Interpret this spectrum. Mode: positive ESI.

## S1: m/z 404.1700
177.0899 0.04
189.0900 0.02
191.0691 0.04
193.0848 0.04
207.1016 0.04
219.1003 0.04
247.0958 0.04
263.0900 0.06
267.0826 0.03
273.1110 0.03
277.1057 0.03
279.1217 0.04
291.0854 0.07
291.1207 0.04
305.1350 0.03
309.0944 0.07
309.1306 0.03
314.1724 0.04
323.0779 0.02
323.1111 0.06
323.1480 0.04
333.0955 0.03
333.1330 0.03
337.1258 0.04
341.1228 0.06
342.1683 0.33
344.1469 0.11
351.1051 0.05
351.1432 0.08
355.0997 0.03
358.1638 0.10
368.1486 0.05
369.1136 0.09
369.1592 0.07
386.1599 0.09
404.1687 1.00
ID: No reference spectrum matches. No confident formula. Losses from the precursor: H2O to 386.1599, 2 H2O to 368.1486, CH2O2 to 358.1638. It comes off at 4.6 min.

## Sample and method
Source given for the study: environmental samples
Acquired on: Q Exactive
Study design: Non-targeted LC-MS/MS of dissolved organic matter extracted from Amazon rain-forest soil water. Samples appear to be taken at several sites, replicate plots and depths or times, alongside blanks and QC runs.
Sample: material: soil dissolved organic matter; method: C18 reverse phase, positive mode, Q Exactive; setting: Amazon rain-forest soil; extract: solid phase extraction (PPL), methanol
Title: Soil DOM
